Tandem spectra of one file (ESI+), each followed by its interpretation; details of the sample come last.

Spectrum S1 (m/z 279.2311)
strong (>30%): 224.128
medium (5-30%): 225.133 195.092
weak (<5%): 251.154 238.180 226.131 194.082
Best ion formula, uncertain: C18H31O2+. Some main peaks are unassigned, so the spectrum may be mixed. It comes off at 388 s.

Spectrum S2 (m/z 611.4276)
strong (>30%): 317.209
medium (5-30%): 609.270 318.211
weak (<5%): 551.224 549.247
Best ion formula, uncertain: C36H60NaO6+. It comes off at 406 s.
Peaks: m/z 317.209 C18H30NaO3+

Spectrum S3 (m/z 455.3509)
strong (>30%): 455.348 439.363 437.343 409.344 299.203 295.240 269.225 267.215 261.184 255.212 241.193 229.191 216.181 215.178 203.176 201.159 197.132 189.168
C30H47O3+; most likely C30H46O3 as [M+H]+. No structure assigned. It comes off at 409 s.

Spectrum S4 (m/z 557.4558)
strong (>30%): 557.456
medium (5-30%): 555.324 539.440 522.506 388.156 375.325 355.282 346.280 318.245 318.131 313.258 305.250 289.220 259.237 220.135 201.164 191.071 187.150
Best ion formula, uncertain: C36H61O4+. It comes off at 396 s.

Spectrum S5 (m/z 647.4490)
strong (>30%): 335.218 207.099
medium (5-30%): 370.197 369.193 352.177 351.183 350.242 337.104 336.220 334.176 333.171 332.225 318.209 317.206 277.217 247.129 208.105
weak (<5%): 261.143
Ion formula C36H64NaO8+; adduct and structure open. A better scan would help confirm this. It comes off at 404 s.
Peaks: m/z 207.099 C10H16NaO3+ | m/z 277.217 C18H29O2+ | m/z 335.218 C18H32NaO4+

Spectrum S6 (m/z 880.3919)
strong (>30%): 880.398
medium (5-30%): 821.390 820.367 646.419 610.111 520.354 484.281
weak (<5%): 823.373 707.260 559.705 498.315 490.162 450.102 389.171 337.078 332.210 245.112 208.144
Best ion formula, uncertain: C40H63O21+. The selected precursor is its M+1 isotope peak. It comes off at 381 s.

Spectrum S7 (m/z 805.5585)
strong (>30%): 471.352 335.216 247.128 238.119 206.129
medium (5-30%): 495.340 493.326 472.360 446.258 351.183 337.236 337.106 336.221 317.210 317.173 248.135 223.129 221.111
Best ion formula, uncertain: C44H80NNaO8P+. The selected precursor is its M+1 isotope peak. It comes off at 401 s.

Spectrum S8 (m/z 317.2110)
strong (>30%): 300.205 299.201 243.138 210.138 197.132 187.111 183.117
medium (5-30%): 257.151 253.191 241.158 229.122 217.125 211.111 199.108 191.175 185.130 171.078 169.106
Ion formula C20H29O3+; adduct and structure open. It comes off at 382 s.

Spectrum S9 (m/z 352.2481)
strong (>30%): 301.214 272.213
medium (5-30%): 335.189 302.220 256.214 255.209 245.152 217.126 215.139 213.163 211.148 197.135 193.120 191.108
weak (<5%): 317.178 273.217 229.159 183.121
Best ion formula, uncertain: C20H34NO4+. A better scan would help confirm this. It comes off at 393 s.

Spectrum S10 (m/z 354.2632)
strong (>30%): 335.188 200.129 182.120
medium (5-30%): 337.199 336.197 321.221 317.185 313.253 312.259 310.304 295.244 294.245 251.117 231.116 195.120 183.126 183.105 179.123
Ion formula C20H36NO4+; adduct and structure open. Some main peaks are unassigned, so the spectrum may be mixed. It comes off at 398 s.

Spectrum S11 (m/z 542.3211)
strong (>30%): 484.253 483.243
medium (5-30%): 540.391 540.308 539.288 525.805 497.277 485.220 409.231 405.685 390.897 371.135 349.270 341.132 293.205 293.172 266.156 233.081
Best ion formula, uncertain: C26H50NNaO7P+. It comes off at 380 s.

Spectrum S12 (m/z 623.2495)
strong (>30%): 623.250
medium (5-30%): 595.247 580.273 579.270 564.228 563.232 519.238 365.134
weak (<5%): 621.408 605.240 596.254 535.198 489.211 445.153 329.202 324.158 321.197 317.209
Ion formula C35H35N4O7+; adduct and structure open. A better scan would help confirm this. It comes off at 407 s.

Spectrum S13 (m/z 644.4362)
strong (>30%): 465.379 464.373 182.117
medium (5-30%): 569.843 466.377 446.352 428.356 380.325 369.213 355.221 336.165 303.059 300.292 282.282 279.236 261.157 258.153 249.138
Best ion formula, uncertain: C34H62NO10+. It comes off at 423 s.
Peaks: m/z 182.117 C10H16NO2+ | m/z 336.165 C14H26NO8+ | m/z 369.213 C16H33O9+ | m/z 446.352 C32H46O+• | m/z 464.373 C28H50NO4+ | m/z 465.379 C25H53O7+

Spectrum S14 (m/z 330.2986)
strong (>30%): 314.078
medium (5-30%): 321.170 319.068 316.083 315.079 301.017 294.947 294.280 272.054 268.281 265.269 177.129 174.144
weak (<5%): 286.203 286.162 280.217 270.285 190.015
Best ion formula, uncertain: C19H40NO3+. A better scan would help confirm this. Some main peaks are unassigned, so the spectrum may be mixed. It comes off at 389 s.

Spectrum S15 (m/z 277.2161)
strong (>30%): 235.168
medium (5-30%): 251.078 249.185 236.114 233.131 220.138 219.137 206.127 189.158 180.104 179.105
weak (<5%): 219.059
C18H29O2+; most likely C18H28O2 as [M+H]+. No structure assigned. It comes off at 406 s.
Peaks: m/z 219.137 C14H19O2+ (loss of C4H10) | m/z 235.168 C15H23O2+ (loss of C3H6) | m/z 249.185 C16H25O2+ (loss of C2H4)

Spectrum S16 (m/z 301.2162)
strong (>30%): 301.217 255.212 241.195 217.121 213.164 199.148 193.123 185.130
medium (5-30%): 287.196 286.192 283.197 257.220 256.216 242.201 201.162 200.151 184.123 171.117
C20H29O2+; most likely C20H28O2 as [M+H]+. No structure assigned. It comes off at 393 s.
Peaks: m/z 171.117 C13H15+ | m/z 193.123 C12H17O2+ | m/z 199.148 C15H19+ | m/z 213.164 C16H21+ (loss of C4H8O2) | m/z 217.121 C14H17O2+ (loss of C6H12) | m/z 241.195 C18H25+ (loss of C2H4O2) | m/z 286.192 C19H26O2+• | m/z 301.217 C20H29O2+ (precursor)

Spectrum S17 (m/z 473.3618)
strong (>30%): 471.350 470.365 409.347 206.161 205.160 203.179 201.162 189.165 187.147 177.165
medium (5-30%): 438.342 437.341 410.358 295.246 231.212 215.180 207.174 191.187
Ion formula C30H49O4+; adduct and structure open. It comes off at 406 s.

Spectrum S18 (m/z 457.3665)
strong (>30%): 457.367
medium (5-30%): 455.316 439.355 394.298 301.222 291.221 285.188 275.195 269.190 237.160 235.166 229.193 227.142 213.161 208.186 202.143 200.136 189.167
Ion formula C30H49O3+; adduct and structure open. It comes off at 411 s.

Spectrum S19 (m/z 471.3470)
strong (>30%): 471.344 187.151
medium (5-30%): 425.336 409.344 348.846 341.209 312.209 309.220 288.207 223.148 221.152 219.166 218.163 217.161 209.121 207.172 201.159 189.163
Ion formula C30H47O4+; adduct and structure open. Some main peaks are unassigned, so the spectrum may be mixed. It comes off at 412 s.

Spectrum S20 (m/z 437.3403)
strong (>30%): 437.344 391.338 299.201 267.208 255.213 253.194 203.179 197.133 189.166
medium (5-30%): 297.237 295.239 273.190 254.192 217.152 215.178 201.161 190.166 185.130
Candidate ion formulas, none certain: C30H45O2+ (score 0.35, explains 37%). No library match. It comes off at 399 s.

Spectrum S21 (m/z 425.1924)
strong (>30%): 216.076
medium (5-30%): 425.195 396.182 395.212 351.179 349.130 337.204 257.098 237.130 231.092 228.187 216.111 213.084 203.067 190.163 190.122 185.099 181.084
C23H30NaO6+; most likely C23H30O6 as [M+Na]+. No structure assigned. It comes off at 402 s.
Peaks: m/z 181.084 C8H14NaO3+ | m/z 203.067 C10H12NaO3+ | m/z 216.076 C11H13NaO3+• | m/z 216.111 C12H17NaO2+• | m/z 228.187 C17H24+• | m/z 425.195 C23H30NaO6+ (precursor)
Possible structures for C23H30O6 [M+Na]+ (probability): C=CCc1cc(OC)c(OC(C)C(OCC)c2ccc(O)c(OC)c2)c(OC)c1: 0.37 | C=CCc1cc(OC)c(OC(C)Cc2cc(OC)c(OC)c(OC)c2)c(OC)c1: 0.24 | not listed: 0.39

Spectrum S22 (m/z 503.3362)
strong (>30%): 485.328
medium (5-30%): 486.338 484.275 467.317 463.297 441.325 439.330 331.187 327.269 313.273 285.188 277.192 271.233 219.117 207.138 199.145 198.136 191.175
Ion formula C30H47O6+; adduct and structure open. It comes off at 389 s.

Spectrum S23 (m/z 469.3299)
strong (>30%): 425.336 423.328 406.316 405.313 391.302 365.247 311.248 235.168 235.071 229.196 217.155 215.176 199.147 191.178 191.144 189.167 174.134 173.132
Ion formula C30H45O4+; adduct and structure open. It comes off at 411 s.

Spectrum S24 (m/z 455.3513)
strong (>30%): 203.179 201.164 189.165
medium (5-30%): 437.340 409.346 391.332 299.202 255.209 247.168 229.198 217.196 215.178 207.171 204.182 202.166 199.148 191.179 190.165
Ion formula C30H47O3+; adduct and structure open. A better scan would help confirm this. It comes off at 385 s.
Peaks: m/z 191.179 C14H23+ | m/z 199.148 C15H19+ | m/z 201.164 C15H21+ | m/z 203.179 C15H23+ | m/z 217.196 C16H25+ | m/z 247.168 C16H23O2+ | m/z 409.346 C29H45O+ (loss of CH2O2) | m/z 437.340 C30H45O2+ (loss of H2O)
Possible structures for C30H46O3 [M+H]+ (probability): CCCCC1CCC(C(=O)OC2CCC3C4CCC5=CC(=O)CCC5(C)C4CCC23C)CC1: 0.12 | not listed: 0.88

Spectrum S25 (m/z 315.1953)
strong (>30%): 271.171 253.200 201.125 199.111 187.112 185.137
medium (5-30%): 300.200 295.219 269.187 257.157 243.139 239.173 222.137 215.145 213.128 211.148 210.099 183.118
C20H27O3+; most likely C20H26O3 as [M+H]+. No structure assigned. Some main peaks are unassigned, so the spectrum may be mixed. It comes off at 381 s.

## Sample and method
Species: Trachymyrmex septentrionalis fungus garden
Instrument: maXis
Method: C18 reversed phase, ESI, maXis Q-TOF
Extract: dichloromethane/methanol
Material: fungus garden
Study: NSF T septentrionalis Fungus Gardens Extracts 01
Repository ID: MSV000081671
